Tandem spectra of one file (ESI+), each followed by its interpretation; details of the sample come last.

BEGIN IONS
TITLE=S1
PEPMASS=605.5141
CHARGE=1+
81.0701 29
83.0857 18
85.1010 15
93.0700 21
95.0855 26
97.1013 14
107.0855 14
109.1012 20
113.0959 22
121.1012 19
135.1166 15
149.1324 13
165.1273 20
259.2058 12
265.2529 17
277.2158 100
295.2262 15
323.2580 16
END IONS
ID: C38H69O5+; most likely C38H68O5 as [M+H]+. No structure assigned. Elutes at 14.6 min.
Peaks: 81.0701 = C6H9+ | 83.0857 = C6H11+ | 85.1010 = C6H13+ | 93.0700 = C7H9+ | 95.0855 = C7H11+ | 97.1013 = C7H13+ | 107.0855 = C8H11+ | 109.1012 = C8H13+ | 113.0959 = C7H13O+ | 121.1012 = C9H13+ | 135.1166 = C10H15+ | 149.1324 = C11H17+ | 165.1273 = C11H17O+ | 259.2058 = C18H27O+ | 265.2529 = C18H33O+ | 277.2158 = C18H29O2+ | 295.2262 = C18H31O3+ | 323.2580 = C20H35O3+
Possible structures for C38H70O6 [M+H-H2O]+ (probability): CCCCCCC(O)CC=CCCCCCCCC(=O)OCCOC(=O)CCCCCCCC=CCC(O)CCCCCC: 0.09 | not listed: 0.91

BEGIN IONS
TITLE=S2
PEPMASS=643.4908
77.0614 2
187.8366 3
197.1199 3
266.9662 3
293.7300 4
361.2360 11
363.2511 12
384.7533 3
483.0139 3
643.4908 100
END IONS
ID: Best ion formula, uncertain: C38H68NaO6+. Elutes at 15.2 min.
Peaks: 363.2511 = C20H36NaO4+ | 643.4908 = precursor

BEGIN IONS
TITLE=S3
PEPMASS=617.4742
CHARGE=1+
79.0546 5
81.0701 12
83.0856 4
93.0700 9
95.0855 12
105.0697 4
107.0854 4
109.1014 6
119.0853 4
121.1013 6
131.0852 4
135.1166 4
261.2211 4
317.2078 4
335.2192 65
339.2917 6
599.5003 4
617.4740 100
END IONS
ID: Best ion formula, uncertain: C36H66NaO6+. Elutes at 11.9 min.
Peaks: 79.0546 = C6H7+ | 81.0701 = C6H9+ | 83.0856 = C6H11+ | 93.0700 = C7H9+ | 95.0855 = C7H11+ | 105.0697 = C8H9+ | 107.0854 = C8H11+ | 109.1014 = C8H13+ | 119.0853 = C9H11+ | 121.1013 = C9H13+ | 131.0852 = C10H11+ | 135.1166 = C10H15+ | 261.2211 = C18H29O+ | 317.2078 = C18H30NaO3+ | 335.2192 = C18H32NaO4+ | 617.4740 = precursor

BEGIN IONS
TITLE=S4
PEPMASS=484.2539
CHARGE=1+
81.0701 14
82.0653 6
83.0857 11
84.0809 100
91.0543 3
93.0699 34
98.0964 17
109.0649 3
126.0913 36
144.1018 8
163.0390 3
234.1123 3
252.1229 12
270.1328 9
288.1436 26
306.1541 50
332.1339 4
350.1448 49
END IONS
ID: Best ion formula, uncertain: C24H38NO9+. Elutes at 9.0 min.
Peaks: 81.0701 = C6H9+ | 82.0653 = C5H8N+ | 83.0857 = C6H11+ | 84.0809 = C5H10N+ | 93.0699 = C7H9+ | 98.0964 = C6H12N+ | 126.0913 = C7H12NO+ | 144.1018 = C7H14NO2+ | 252.1229 = C13H18NO4+ | 270.1328 = C13H20NO5+ | 288.1436 = C13H22NO6+ | 306.1541 = C13H24NO7+ | 332.1339 = C14H22NO8+ | 350.1448 = C14H24NO9+

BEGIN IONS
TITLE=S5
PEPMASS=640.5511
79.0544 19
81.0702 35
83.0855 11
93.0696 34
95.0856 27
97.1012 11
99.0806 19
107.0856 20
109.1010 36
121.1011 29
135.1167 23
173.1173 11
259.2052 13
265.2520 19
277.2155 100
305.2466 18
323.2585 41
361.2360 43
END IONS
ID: Best ion formula, uncertain: C38H74NO6+. Elutes at 14.6 min.
Peaks: 79.0544 = C6H7+ | 81.0702 = C6H9+ | 83.0855 = C6H11+ | 93.0696 = C7H9+ | 95.0856 = C7H11+ | 97.1012 = C7H13+ | 99.0806 = C6H11O+ | 107.0856 = C8H11+ | 109.1010 = C8H13+ | 121.1011 = C9H13+ | 135.1167 = C10H15+ | 173.1173 = C9H17O3+ | 259.2052 = C18H27O+ | 265.2520 = C18H33O+ | 277.2155 = C18H29O2+ | 305.2466 = C20H33O2+ | 323.2585 = C20H35O3+

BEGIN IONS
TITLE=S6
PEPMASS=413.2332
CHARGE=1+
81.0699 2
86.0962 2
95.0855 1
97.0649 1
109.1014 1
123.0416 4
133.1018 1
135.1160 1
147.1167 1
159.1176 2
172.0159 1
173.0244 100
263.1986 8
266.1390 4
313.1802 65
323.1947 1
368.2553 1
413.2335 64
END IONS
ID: C20H38NaO5S+; most likely C20H38O5S as [M+Na]+. No structure assigned. Another ion of the same compound would help confirm this. Elutes at 13.5 min.
Peaks: 173.0244 = C5H10NaO3S+ | 263.1986 = C15H28NaO2+ | 313.1802 = C15H30NaO3S+ | 413.2335 = precursor

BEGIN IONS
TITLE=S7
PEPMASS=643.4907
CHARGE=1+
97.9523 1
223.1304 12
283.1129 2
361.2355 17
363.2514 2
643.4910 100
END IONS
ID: Best ion formula, uncertain: C38H68NaO6+. Elutes at 14.9 min.
Peaks: 223.1304 = C11H20NaO3+ | 361.2355 = C20H34NaO4+ | 643.4910 = precursor

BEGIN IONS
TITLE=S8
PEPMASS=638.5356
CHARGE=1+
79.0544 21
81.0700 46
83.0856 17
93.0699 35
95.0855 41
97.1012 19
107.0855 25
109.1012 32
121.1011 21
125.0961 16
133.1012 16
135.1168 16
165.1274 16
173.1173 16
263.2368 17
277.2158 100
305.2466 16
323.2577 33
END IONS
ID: Best ion formula, uncertain: C38H72NO6+. Elutes at 12.8 min.
Peaks: 79.0544 = C6H7+ | 81.0700 = C6H9+ | 83.0856 = C6H11+ | 93.0699 = C7H9+ | 95.0855 = C7H11+ | 97.1012 = C7H13+ | 107.0855 = C8H11+ | 109.1012 = C8H13+ | 121.1011 = C9H13+ | 125.0961 = C8H13O+ | 133.1012 = C10H13+ | 135.1168 = C10H15+ | 165.1274 = C11H17O+ | 173.1173 = C9H17O3+ | 263.2368 = C18H31O+ | 277.2158 = C18H29O2+ | 305.2466 = C20H33O2+ | 323.2577 = C20H35O3+

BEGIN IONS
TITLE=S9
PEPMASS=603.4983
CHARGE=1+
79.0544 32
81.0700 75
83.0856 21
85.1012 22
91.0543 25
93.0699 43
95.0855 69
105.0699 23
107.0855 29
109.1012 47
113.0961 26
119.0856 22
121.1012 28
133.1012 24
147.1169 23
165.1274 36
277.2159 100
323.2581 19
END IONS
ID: Best ion formula, uncertain: C38H67O5+. Elutes at 12.9 min.
Peaks: 79.0544 = C6H7+ | 81.0700 = C6H9+ | 83.0856 = C6H11+ | 85.1012 = C6H13+ | 91.0543 = C7H7+ | 93.0699 = C7H9+ | 95.0855 = C7H11+ | 105.0699 = C8H9+ | 107.0855 = C8H11+ | 109.1012 = C8H13+ | 113.0961 = C7H13O+ | 119.0856 = C9H11+ | 121.1012 = C9H13+ | 133.1012 = C10H13+ | 147.1169 = C11H15+ | 165.1274 = C11H17O+ | 277.2159 = C18H29O2+ | 323.2581 = C20H35O3+

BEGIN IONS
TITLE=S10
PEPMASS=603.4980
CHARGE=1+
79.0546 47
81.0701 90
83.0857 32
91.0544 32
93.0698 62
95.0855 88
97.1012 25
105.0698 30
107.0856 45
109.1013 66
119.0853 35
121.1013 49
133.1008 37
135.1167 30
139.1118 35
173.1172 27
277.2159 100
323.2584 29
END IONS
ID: Best ion formula, uncertain: C38H67O5+. Elutes at 14.4 min.
Peaks: 79.0546 = C6H7+ | 81.0701 = C6H9+ | 83.0857 = C6H11+ | 91.0544 = C7H7+ | 93.0698 = C7H9+ | 95.0855 = C7H11+ | 97.1012 = C7H13+ | 105.0698 = C8H9+ | 107.0856 = C8H11+ | 109.1013 = C8H13+ | 119.0853 = C9H11+ | 121.1013 = C9H13+ | 133.1008 = C10H13+ | 135.1167 = C10H15+ | 139.1118 = C9H15O+ | 173.1172 = C9H17O3+ | 277.2159 = C18H29O2+ | 323.2584 = C20H35O3+

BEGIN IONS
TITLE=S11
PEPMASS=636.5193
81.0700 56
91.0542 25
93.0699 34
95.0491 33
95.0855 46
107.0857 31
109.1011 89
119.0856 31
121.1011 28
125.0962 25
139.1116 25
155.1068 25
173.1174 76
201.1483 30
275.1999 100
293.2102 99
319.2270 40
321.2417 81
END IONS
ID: Best ion formula, uncertain: C38H70NO6+. Elutes at 14.0 min.
Peaks: 81.0700 = C6H9+ | 91.0542 = C7H7+ | 93.0699 = C7H9+ | 95.0491 = C6H7O+ | 95.0855 = C7H11+ | 107.0857 = C8H11+ | 109.1011 = C8H13+ | 119.0856 = C9H11+ | 121.1011 = C9H13+ | 125.0962 = C8H13O+ | 139.1116 = C9H15O+ | 155.1068 = C9H15O2+ | 173.1174 = C9H17O3+ | 201.1483 = C11H21O3+ | 275.1999 = C18H27O2+ | 293.2102 = C18H29O3+ | 319.2270 = C20H31O3+ | 321.2417 = C20H33O3+

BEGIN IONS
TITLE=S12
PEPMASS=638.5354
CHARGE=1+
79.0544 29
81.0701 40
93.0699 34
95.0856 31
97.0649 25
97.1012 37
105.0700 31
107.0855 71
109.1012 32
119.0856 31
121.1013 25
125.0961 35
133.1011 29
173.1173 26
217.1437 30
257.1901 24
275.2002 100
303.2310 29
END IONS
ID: Best ion formula, uncertain: C38H72NO6+. Another ion of the same compound would help confirm this. Elutes at 13.8 min.
Peaks: 79.0544 = C6H7+ | 81.0701 = C6H9+ | 93.0699 = C7H9+ | 95.0856 = C7H11+ | 97.0649 = C6H9O+ | 97.1012 = C7H13+ | 105.0700 = C8H9+ | 107.0855 = C8H11+ | 109.1012 = C8H13+ | 119.0856 = C9H11+ | 121.1013 = C9H13+ | 125.0961 = C8H13O+ | 133.1011 = C10H13+ | 173.1173 = C9H17O3+ | 217.1437 = C11H21O4+ | 257.1901 = C18H25O+ | 275.2002 = C18H27O2+ | 303.2310 = C20H31O2+

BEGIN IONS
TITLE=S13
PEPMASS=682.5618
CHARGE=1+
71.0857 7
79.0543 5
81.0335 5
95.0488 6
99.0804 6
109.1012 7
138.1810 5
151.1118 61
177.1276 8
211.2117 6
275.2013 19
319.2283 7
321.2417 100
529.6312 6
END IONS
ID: Formula candidates: C40H76NO7+, score 0.87. If right, neutral C40H75NO7, [M+H]+. If C40H76NO7+: fragment formulas: 321.2417 C20H33O3+, 319.2283 C20H31O3+, 275.2013 C18H27O2+, 177.1276 C12H17O+, 151.1118 C10H15O+, 109.1012 C8H13+, 99.0804 C6H11O+, 95.0488 C6H7O+, 81.0335 C5H5O+, 79.0543 C6H7+, 71.0857 C5H11+. Elutes at 15.2 min.

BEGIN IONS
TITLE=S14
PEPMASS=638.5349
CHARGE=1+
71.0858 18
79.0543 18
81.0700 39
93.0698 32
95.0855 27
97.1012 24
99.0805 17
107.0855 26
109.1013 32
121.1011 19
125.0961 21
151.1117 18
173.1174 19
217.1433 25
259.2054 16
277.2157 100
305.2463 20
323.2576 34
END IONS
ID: Best ion formula, uncertain: C38H72NO6+. Elutes at 12.3 min.
Peaks: 71.0858 = C5H11+ | 79.0543 = C6H7+ | 81.0700 = C6H9+ | 93.0698 = C7H9+ | 95.0855 = C7H11+ | 97.1012 = C7H13+ | 99.0805 = C6H11O+ | 107.0855 = C8H11+ | 109.1013 = C8H13+ | 121.1011 = C9H13+ | 125.0961 = C8H13O+ | 151.1117 = C10H15O+ | 173.1174 = C9H17O3+ | 217.1433 = C11H21O4+ | 259.2054 = C18H27O+ | 277.2157 = C18H29O2+ | 305.2463 = C20H33O2+ | 323.2576 = C20H35O3+

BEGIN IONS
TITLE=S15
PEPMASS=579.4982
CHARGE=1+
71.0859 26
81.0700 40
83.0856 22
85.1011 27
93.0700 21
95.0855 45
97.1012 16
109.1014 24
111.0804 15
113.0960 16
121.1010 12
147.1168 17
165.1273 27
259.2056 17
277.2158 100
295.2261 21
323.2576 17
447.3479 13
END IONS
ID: Formula candidates: C36H67O5+, score 0.90. If C36H67O5+: main product ions: 323.2576 C20H35O3+, 295.2261 C18H31O3+, 277.2158 C18H29O2+, 259.2056 C18H27O+, 165.1273 C11H17O+, 147.1168 C11H15+, 121.1010 C9H13+, 113.0960 C7H13O+, 111.0804 C7H11O+, 109.1014 C8H13+, 97.1012 C7H13+, 95.0855 C7H11+, 93.0700 C7H9+, 85.1011 C6H13+, 83.0856 C6H11+, 81.0700 C6H9+, 71.0859 C5H11+. Elutes at 14.6 min.

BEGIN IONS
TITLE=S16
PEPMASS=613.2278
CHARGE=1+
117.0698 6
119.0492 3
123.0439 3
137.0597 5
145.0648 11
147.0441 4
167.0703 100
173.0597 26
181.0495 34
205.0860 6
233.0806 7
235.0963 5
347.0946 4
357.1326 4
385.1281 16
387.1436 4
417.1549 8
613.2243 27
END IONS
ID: Best ion formula, uncertain: C32H37O12+. Class: Furanoid lignans. Elutes at 9.2 min.
Peaks: 117.0698 = C9H9+ | 137.0597 = C8H9O2+ | 145.0648 = C10H9O+ | 147.0441 = C9H7O2+ | 167.0703 = C9H11O3+ | 173.0597 = C11H9O2+ | 181.0495 = C9H9O4+ | 205.0860 = C12H13O3+ | 233.0806 = C13H13O4+ | 235.0963 = C13H15O4+ | 357.1326 = C20H21O6+ | 385.1281 = C21H21O7+ | 387.1436 = C21H23O7+ | 417.1549 = C22H25O8+ | 613.2243 = precursor

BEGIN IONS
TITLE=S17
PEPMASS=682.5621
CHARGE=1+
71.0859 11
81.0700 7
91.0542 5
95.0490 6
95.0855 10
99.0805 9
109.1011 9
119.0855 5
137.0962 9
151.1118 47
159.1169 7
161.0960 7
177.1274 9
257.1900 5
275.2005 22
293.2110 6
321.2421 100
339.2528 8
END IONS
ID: Formula candidates: C40H76NO7+, score 0.85. If right, neutral C40H75NO7, [M+H]+. If C40H76NO7+: main product ions: 339.2528 C20H35O4+, 321.2421 C20H33O3+, 293.2110 C18H29O3+, 275.2005 C18H27O2+, 257.1900 C18H25O+, 177.1274 C12H17O+, 161.0960 C11H13O+, 159.1169 C12H15+, 151.1118 C10H15O+, 137.0962 C9H13O+, 119.0855 C9H11+, 109.1011 C8H13+, 99.0805 C6H11O+, 95.0855 C7H11+, 95.0490 C6H7O+, 91.0542 C7H7+, 81.0700 C6H9+, 71.0859 C5H11+. Elutes at 14.4 min.

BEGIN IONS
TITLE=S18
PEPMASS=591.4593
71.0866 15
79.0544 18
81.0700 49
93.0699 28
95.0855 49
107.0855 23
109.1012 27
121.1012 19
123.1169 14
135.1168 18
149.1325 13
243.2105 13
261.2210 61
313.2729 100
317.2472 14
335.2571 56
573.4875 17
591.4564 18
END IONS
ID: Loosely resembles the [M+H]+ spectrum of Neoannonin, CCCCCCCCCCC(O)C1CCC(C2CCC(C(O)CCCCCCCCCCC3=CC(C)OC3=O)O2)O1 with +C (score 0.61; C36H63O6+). Formula candidates: C36H63O6+, score 0.21. Small ions: 149.1325 C11H17+, 135.1168 C10H15+, 123.1169 C9H15+, 121.1012 C9H13+, 109.1012 C8H13+, 107.0855 C8H11+, 95.0855 C7H11+, 93.0699 C7H9+, 81.0700 C6H9+, 79.0544 C6H7+. Elutes at 12.6 min.

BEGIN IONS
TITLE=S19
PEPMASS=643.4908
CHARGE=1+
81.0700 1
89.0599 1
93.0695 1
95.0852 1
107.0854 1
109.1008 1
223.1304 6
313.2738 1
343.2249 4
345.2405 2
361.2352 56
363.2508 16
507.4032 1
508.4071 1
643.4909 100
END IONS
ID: Best ion formula, uncertain: C38H68NaO6+. Elutes at 13.9 min.
Peaks: 223.1304 = C11H20NaO3+ | 343.2249 = C20H32NaO3+ | 361.2352 = C20H34NaO4+ | 363.2508 = C20H36NaO4+ | 643.4909 = precursor

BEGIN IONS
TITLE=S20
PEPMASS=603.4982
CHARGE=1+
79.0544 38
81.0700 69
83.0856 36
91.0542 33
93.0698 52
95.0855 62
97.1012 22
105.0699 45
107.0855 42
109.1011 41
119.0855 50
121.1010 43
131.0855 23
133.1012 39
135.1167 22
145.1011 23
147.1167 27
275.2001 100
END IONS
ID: Formula candidates: C38H67O5+, score 0.89. If right, neutral C38H66O5, [M+H]+. If C38H67O5+: peaks explained: 275.2001 C18H27O2+, 147.1167 C11H15+, 145.1011 C11H13+, 135.1167 C10H15+, 133.1012 C10H13+, 131.0855 C10H11+, 121.1010 C9H13+, 119.0855 C9H11+, 109.1011 C8H13+, 107.0855 C8H11+, 105.0699 C8H9+, 97.1012 C7H13+, 95.0855 C7H11+, 93.0698 C7H9+, 91.0542 C7H7+, 83.0856 C6H11+, 81.0700 C6H9+, 79.0544 C6H7+. Elutes at 14.0 min.

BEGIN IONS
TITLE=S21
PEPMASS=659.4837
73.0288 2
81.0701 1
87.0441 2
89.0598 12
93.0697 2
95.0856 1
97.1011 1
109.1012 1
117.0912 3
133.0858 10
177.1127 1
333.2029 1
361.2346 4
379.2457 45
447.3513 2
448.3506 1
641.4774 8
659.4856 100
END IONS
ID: Small ions: 133.0858 C6H13O3+, 117.0912 C6H13O2+, 89.0598 C4H9O2+. Possible markers: 133.0858 (polyethylene glycol unit), 89.0598 (polyethylene glycol unit). Elutes at 13.3 min.

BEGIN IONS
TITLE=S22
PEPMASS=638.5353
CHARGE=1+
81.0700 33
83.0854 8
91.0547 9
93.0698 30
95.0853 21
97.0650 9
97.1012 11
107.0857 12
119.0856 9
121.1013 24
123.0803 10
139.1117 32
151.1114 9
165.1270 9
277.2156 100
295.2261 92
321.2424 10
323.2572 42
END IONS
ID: Formula candidates: C38H72NO6+, score 0.87. If right, neutral C38H68O6, [M+NH4]+. If C38H72NO6+: main product ions: 323.2572 C20H35O3+, 321.2424 C20H33O3+, 295.2261 C18H31O3+, 277.2156 C18H29O2+, 165.1270 C11H17O+, 151.1114 C10H15O+, 139.1117 C9H15O+, 123.0803 C8H11O+, 121.1013 C9H13+, 119.0856 C9H11+, 107.0857 C8H11+, 97.1012 C7H13+, 97.0650 C6H9O+, 95.0853 C7H11+, 93.0698 C7H9+, 91.0547 C7H7+, 83.0854 C6H11+, 81.0700 C6H9+. Elutes at 14.7 min.

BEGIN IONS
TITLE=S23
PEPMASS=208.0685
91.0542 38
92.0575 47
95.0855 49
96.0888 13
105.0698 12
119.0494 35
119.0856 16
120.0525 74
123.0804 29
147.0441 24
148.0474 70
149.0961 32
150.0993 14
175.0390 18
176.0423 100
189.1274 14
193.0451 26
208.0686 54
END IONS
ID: Ion formula C11H11O4+; adduct and structure open. The selected precursor is its M+1 isotope peak. Elutes at 8.2 min.

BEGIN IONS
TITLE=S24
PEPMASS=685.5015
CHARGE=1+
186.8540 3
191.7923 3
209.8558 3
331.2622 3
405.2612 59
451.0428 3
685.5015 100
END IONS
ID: Best ion formula, uncertain: C40H70NaO7+. Elutes at 14.5 min.
Peaks: 405.2612 = C22H38NaO5+ | 685.5015 = precursor

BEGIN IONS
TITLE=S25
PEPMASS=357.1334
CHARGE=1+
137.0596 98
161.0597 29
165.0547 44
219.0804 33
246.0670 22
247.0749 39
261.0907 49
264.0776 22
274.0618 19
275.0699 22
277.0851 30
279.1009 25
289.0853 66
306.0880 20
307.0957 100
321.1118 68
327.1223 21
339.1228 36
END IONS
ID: Tentatively Balanophonin, COc1cc(C2Oc3c(OC)cc(C=CC=O)cc3C2CO)ccc1O or a related isomer (C20H20O6, [M+H]+). Elutes at 9.6 min.
Peaks: 137.0596 = C8H9O2+ | 161.0597 = C10H9O2+ | 165.0547 = C9H9O3+ | 219.0804 = C16H11O+ | 246.0670 = C17H10O2+• | 247.0749 = C17H11O2+ | 261.0907 = C18H13O2+ (C2H8O4 lost) | 264.0776 = C17H12O3+• | 274.0618 = C18H10O3+• | 275.0699 = C18H11O3+ (C2H10O3 lost) | 277.0851 = C18H13O3+ (C2H8O3 lost) | 279.1009 = C18H15O3+ (C2H6O3 lost) | 289.0853 = C19H13O3+ (CH8O3 lost) | 306.0880 = C19H14O4+• | 307.0957 = C19H15O4+ (CH6O2 lost) | 321.1118 = C20H17O4+ (2 H2O lost) | 327.1223 = C19H19O5+ (CH2O lost) | 339.1228 = C20H19O5+ (H2O lost)
Possible structures for C20H20O6 [M+H]+ (probability): Balanophonin, COc1cc(C2Oc3c(OC)cc(C=CC=O)cc3C2CO)ccc1O: 0.38 | COc1cc2c(cc1O)-c1c(OC)cc(C=CC=O)cc1C(CO)C2O: 0.04 | not listed: 0.58

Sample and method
Organism or sample type: Solanum lycopersicum
Mass spectrometer: Q Exactive
Preparation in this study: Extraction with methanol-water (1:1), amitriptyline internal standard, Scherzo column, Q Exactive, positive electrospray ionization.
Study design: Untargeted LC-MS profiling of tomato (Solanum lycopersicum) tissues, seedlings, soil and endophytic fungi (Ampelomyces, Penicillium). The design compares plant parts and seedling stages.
Sample metadata: material: Seedling; extract: methanol-water (1:1); method: Scherzo column, positive ESI, Q Exactive; time: 2 days post planting
Study: Tomato Endophyte Positive Mode
Tags: Tomato, Endophyte
